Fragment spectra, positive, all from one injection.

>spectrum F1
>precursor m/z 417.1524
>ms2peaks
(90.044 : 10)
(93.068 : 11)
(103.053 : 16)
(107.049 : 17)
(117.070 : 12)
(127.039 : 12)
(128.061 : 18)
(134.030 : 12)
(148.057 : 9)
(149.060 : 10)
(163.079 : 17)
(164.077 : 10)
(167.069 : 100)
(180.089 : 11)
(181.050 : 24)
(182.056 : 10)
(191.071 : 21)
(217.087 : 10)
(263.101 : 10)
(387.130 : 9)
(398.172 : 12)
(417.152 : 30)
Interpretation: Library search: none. Formula: undetermined. By mass alone: 127.039 C6H7O3+, 117.070 C9H9+, 107.049 C7H7O+. Retention time: 10.0 min.

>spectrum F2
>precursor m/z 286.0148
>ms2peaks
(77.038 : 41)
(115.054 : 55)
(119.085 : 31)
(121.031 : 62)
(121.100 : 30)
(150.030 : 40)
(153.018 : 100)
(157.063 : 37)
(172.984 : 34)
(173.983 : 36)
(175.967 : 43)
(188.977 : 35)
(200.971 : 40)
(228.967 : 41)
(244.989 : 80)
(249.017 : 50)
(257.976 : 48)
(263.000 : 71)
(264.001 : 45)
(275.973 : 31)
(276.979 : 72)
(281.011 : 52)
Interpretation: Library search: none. Formula: undetermined. By mass alone: 77.038 C6H5+. Retention time: 9.1 min.

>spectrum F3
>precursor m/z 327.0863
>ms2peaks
(55.018 : 13) = C3H3O+
(119.091 : 9)
(125.092 : 10)
(139.038 : 100) = C7H7O3+
(143.048 : 12)
(154.081 : 8)
(164.071 : 10)
(165.070 : 9) = C13H9+
(168.061 : 9)
(169.065 : 8) = C12H9O+
(175.038 : 9) = C10H7O3+
(178.076 : 10)
(189.057 : 13)
(189.100 : 8)
(213.057 : 8)
(225.090 : 12) = C15H13O2+
(237.060 : 8)
(239.069 : 13) = C15H11O3+
(281.081 : 17) = C17H13O4+
(282.090 : 14)
(309.077 : 28)
(327.088 : 34) = precursor
Interpretation: Tentative composition C18H15O6+. Retention time: 10.1 min.

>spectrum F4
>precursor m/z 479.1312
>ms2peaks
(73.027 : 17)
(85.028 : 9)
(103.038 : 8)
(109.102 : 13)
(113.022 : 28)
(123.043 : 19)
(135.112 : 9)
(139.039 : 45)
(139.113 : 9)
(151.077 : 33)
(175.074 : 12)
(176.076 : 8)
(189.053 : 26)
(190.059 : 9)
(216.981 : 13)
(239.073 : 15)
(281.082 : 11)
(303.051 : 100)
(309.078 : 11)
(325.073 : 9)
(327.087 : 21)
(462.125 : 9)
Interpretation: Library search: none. Formula: undetermined. By mass alone: 139.039 C7H7O3+, 135.112 C5H15N2O2+, 109.102 C8H13+, 103.038 C4H7O3+, 85.028 C4H5O2+. Retention time: 9.1 min.

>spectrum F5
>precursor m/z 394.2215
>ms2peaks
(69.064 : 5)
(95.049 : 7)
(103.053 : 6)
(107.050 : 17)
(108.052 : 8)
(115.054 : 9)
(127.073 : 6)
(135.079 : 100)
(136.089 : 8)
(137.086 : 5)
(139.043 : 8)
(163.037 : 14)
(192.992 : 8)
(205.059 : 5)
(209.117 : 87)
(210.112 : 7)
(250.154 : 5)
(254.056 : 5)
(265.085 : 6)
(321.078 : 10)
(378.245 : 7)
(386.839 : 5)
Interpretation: Ion formula C21H32NO6+; adduct and structure open. This scan alone may not settle the call. Some main peaks are unassigned, so the spectrum may be mixed. Retention time: 10.5 min.

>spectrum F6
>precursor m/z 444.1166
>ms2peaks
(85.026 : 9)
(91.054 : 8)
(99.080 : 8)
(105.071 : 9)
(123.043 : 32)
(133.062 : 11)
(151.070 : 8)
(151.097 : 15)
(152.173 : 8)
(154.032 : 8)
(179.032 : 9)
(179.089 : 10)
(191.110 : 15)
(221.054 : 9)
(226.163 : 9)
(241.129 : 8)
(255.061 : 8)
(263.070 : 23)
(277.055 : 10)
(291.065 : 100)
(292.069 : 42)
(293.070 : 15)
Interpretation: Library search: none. Formula: undetermined. By mass alone: 91.054 C7H7+. Retention time: 9.8 min.

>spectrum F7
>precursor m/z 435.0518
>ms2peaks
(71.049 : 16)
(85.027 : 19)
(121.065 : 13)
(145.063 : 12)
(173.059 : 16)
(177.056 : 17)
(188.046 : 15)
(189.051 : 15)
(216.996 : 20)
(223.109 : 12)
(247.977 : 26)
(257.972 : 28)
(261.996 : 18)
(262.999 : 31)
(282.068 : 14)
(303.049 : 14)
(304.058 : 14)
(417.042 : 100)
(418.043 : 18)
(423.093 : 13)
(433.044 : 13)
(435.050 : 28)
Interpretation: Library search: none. Formula: undetermined. Mass differences fit H2O to 417.042. By mass alone: 85.027 C4H5O2+. Retention time: 9.1 min.

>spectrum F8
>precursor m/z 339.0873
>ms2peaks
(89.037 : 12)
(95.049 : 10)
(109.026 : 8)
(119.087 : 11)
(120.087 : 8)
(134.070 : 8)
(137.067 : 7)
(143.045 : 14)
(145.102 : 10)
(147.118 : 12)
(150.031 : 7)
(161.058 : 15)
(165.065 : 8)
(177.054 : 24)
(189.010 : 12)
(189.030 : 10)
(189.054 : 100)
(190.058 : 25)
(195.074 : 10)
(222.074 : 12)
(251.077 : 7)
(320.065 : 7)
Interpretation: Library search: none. Formula: undetermined. By mass alone: 134.070 C7H8N3+, 95.049 C6H7O+. Retention time: 10.1 min.

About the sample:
Organism: Nepenthes x ventrata
Mass spectrometer: Bruker Daltonics maXis series
This injection: material: leaf blade; extract: polar (methanol buffer); time: 72 h; method: concentrated injection, positive mode; treatment: untreated (no prey)
Project: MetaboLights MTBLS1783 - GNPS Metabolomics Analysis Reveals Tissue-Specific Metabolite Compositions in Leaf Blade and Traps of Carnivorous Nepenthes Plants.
